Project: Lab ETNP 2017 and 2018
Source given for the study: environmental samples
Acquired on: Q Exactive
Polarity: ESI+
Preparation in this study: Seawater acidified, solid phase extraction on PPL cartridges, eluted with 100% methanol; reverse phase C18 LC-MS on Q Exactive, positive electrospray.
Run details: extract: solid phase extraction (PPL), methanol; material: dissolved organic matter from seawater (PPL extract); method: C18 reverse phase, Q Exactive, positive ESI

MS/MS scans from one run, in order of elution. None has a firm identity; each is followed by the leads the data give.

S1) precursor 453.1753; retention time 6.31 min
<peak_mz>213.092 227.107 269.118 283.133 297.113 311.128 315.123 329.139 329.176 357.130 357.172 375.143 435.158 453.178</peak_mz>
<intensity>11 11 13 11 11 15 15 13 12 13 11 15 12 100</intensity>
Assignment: Tentative composition C22H29O10+.
Peak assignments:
213.092 = C14H13O2+
227.107 = C15H15O2+
269.118 = C17H17O3+
283.133 = C18H19O3+
311.128 = C19H19O4+
315.123 = C18H19O5+
329.139 = C19H21O5+
329.176 = C20H25O4+
453.178 = C22H29O10+ (precursor)

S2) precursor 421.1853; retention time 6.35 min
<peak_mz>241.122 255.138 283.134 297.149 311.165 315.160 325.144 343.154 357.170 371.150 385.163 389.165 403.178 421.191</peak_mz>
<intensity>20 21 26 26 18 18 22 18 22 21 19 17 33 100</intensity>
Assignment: Likely formula C22H28O8 ([M+H]+, ion C22H29O8+).
Peak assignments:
241.122 = C16H17O2+
255.138 = C17H19O2+
283.134 = C18H19O3+
297.149 = C19H21O3+
311.165 = C20H23O3+
315.160 = C19H23O4+
325.144 = C20H21O4+
343.154 = C20H23O5+
357.170 = C21H25O5+
371.150 = C21H23O6+
421.191 = C22H29O8+ (precursor)

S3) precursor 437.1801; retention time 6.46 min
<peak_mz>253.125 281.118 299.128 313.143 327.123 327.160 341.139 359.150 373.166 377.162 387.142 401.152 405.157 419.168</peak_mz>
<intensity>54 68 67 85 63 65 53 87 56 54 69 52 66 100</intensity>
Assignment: Likely formula C22H28O9 ([M+H]+, ion C22H29O9+).
Peak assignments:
299.128 = C18H19O4+
313.143 = C19H21O4+
327.123 = C19H19O5+
327.160 = C20H23O4+
341.139 = C20H21O5+
359.150 = C20H23O6+
373.166 = C21H25O6+

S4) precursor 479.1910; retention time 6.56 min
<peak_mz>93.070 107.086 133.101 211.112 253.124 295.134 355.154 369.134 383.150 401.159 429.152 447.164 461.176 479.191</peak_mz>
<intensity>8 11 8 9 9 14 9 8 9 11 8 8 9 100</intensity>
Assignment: Tentative composition C24H31O10+.
Peak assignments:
93.070 = C7H9+
107.086 = C8H11+
133.101 = C10H13+
211.112 = C15H15O+
253.124 = C17H17O2+
295.134 = C19H19O3+
355.154 = C21H23O5+
369.134 = C21H21O6+
383.150 = C22H23O6+
401.159 = C22H25O7+
479.191 = C24H31O10+ (precursor)

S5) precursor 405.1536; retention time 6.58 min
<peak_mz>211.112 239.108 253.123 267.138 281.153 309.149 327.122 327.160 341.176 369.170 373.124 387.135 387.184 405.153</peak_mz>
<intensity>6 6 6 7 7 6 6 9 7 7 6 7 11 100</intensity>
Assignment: Tentative composition C21H25O8+. Possibly formed in the source.
Peak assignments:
211.112 = C15H15O+
239.108 = C16H15O2+
253.123 = C17H17O2+
267.138 = C18H19O2+
281.153 = C19H21O2+
309.149 = C20H21O3+
327.122 = C19H19O5+
327.160 = C20H23O4+
405.153 = C21H25O8+ (precursor)

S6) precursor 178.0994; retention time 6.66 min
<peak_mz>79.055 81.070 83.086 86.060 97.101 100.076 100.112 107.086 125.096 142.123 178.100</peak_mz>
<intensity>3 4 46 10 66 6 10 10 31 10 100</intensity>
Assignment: [M+H]+ of C8H16ClNO; best candidate, uncertain: 8-chlorooctanamide, NC(=O)CCCCCCCCl. Class: Fatty Acyls.
Peak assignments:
79.055 = C6H7+
81.070 = C6H9+
83.086 = C6H11+
86.060 = C4H8NO+
97.101 = C7H13+
100.076 = C5H10NO+
100.112 = C6H14N+
142.123 = C8H16NO+
178.100 = C8H17ClNO+ (precursor)
Candidates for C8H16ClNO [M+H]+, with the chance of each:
8-chlorooctanamide, NC(=O)CCCCCCCCl: 0.64
not listed: 0.36

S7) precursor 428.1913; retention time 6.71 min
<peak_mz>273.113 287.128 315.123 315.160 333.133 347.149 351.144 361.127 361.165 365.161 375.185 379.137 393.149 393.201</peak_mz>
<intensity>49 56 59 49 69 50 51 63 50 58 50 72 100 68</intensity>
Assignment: Likely formula C20H26O9 ([M+NH4]+, ion C20H30NO9+).
Peak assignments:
287.128 = C17H19O4+
315.123 = C18H19O5+
315.160 = C19H23O4+
333.133 = C18H21O6+
347.149 = C19H23O6+
351.144 = C18H23O7+
365.161 = C19H25O7+

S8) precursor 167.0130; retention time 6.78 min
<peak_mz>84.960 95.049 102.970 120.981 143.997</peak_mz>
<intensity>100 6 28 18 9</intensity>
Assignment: Likely inorganic or metal-containing ion.

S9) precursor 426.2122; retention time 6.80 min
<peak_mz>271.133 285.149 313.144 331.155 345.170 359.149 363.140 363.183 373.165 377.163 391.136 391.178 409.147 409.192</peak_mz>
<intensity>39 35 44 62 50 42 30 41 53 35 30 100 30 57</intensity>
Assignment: Likely formula C21H28O8 ([M+NH4]+, ion C21H32NO8+).
Peak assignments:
285.149 = C18H21O3+
313.144 = C19H21O4+
331.155 = C19H23O5+
345.170 = C20H25O5+
359.149 = C20H23O6+
373.165 = C21H25O6+

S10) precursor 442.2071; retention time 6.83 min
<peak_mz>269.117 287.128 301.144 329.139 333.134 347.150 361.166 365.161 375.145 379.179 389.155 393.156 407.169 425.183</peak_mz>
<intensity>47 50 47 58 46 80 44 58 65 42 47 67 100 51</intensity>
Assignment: The ion is C21H32NO9+.
Peak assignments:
301.144 = C18H21O4+
329.139 = C19H21O5+
333.134 = C18H21O6+
347.150 = C19H23O6+
361.166 = C20H25O6+
365.161 = C19H25O7+
375.145 = C20H23O7+
393.156 = C20H25O8+

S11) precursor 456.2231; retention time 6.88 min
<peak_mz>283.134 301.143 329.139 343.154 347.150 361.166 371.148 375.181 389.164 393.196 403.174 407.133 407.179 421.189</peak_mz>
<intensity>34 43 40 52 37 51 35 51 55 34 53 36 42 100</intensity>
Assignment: Likely formula C22H30O9 ([M+NH4]+, ion C22H34NO9+).

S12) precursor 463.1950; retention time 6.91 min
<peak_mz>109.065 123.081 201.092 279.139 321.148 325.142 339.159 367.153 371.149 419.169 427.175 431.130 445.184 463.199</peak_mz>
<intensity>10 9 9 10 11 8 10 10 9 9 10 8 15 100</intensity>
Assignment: Tentative composition C24H31O9+. This scan alone may not settle the call.
Peak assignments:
109.065 = C7H9O+
123.081 = C8H11O+
201.092 = C13H13O2+
279.139 = C19H19O2+
321.148 = C21H21O3+
339.159 = C21H23O4+
371.149 = C21H23O6+
427.175 = C24H27O7+
463.199 = C24H31O9+ (precursor)

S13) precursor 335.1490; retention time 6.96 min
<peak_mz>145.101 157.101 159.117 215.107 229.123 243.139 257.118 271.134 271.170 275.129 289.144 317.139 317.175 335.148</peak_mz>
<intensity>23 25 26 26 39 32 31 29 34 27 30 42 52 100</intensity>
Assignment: Likely formula C18H22O6 ([M+H]+, ion C18H23O6+).
Peak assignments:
145.101 = C11H13+
157.101 = C12H13+
159.117 = C12H15+
215.107 = C14H15O2+
229.123 = C15H17O2+
243.139 = C16H19O2+
257.118 = C16H17O3+
271.134 = C17H19O3+
275.129 = C16H19O4+
289.144 = C17H21O4+
317.139 = C18H21O5+
335.148 = C18H23O6+ (precursor)

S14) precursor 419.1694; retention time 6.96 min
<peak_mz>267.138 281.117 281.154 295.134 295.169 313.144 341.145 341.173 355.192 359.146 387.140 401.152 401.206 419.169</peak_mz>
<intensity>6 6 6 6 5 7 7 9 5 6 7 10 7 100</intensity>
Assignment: Tentative composition C22H27O8+. This scan alone may not settle the call.
Peak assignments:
267.138 = C18H19O2+
281.117 = C18H17O3+
281.154 = C19H21O2+
295.134 = C19H19O3+
295.169 = C20H23O2+
313.144 = C19H21O4+
419.169 = C22H27O8+ (precursor)

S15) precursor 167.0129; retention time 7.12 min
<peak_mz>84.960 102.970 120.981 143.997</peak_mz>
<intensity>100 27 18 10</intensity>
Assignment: Likely inorganic or metal-containing ion.
